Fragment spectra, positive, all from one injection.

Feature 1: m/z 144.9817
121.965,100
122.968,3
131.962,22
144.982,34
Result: Likely inorganic or metal-containing ion. (p = 0.80). tR 13.2 min.

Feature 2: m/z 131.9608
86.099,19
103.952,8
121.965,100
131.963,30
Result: Likely inorganic or metal-containing ion. This scan alone may not settle the call. (p = 0.65). tR 13.3 min.

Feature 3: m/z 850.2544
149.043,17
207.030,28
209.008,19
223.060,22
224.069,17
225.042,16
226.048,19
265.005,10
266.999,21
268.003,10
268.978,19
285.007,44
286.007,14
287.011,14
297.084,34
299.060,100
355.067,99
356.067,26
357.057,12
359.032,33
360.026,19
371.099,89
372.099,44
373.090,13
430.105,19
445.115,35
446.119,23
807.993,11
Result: Likely siloxane background ion. This scan alone may not settle the call. (p = 0.93). tR 13.4 min.

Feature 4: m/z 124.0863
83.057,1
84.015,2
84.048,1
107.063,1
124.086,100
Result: Best ion formula, uncertain: C6H10N3+. tR 13.4 min.

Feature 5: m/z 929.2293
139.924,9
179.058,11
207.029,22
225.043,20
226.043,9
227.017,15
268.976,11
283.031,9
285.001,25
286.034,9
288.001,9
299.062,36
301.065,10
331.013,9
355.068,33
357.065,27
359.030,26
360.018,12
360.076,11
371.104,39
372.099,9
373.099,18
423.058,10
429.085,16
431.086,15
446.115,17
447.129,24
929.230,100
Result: Likely siloxane background ion. This scan alone may not settle the call. (p = 0.93). tR 14.1 min.

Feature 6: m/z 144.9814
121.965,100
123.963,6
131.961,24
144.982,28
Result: Likely inorganic or metal-containing ion. (p = 0.80). tR 14.1 min.

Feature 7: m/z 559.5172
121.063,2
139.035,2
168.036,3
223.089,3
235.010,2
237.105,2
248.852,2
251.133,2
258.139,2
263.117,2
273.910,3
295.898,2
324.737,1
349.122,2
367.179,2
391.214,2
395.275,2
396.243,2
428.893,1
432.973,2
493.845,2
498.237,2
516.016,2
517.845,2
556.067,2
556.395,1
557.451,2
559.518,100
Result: Composition C34H68N2NaO2+; not identified further. Another ion of the same compound would help confirm this. tR 14.2 min.

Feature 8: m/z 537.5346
281.296,21 (C18H37N2+)
282.278,84 (C18H36NO+)
283.282,13
299.304,32 (C18H39N2O+)
300.308,3
537.535,100 (precursor)
Result: Tentatively N-[2-(hexadecanoylamino)ethyl]hexadecanamide, CCCCCCCCCCCCCCCC(=O)NCCNC(=O)CCCCCCCCCCCCCCC or a related isomer (C34H68N2O2, [M+H]+). Likely class: Fatty Acyls. (p = 0.68). tR 14.3 min.
Ranked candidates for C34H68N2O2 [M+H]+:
0.68 N-[2-(hexadecanoylamino)ethyl]hexadecanamide, CCCCCCCCCCCCCCCC(=O)NCCNC(=O)CCCCCCCCCCCCCCC
0.32 not listed

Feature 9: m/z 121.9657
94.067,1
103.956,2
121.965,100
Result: Likely inorganic or metal-containing ion. This scan alone may not settle the call. (p = 0.77). tR 14.5 min.

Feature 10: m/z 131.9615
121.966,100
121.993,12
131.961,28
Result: Likely inorganic or metal-containing ion. This scan alone may not settle the call. (p = 0.76). tR 14.5 min.

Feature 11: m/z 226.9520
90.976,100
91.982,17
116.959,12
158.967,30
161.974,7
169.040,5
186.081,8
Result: Likely inorganic or metal-containing ion. (p = 0.80). tR 14.5 min.

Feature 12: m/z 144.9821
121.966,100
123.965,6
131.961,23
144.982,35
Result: Likely inorganic or metal-containing ion. (p = 0.80). tR 14.6 min.

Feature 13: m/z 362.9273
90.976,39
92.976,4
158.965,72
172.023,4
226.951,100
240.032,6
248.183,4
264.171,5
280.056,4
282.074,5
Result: Likely inorganic or metal-containing ion. (p = 0.80). tR 14.6 min.

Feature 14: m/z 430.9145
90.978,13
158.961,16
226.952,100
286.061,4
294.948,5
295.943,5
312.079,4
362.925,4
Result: Likely inorganic or metal-containing ion. (p = 0.80). tR 14.6 min.

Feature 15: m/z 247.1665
83.053,4
90.980,6
119.061,3
124.086,100 (C6H10N3+)
125.088,23
148.086,17 (C8H10N3+ (loss of C4H9N3))
164.990,13
165.101,4
166.107,4 (C7H12N5+ (loss of C5H7N))
176.970,3
181.009,5
186.009,5
188.009,13
189.118,7
204.036,4
206.139,19 (C10H16N5+ (loss of C2H3N))
224.052,4
Result: Composition C12H19N6+; not identified further. This scan alone may not settle the call. (p = 0.97). tR 14.6 min.

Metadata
Organism: Citrus sinensis
Mass spectrometer: maXis 4G
Material: leaf
Strain: Valencia orange
Extract: ethanol
Dataset: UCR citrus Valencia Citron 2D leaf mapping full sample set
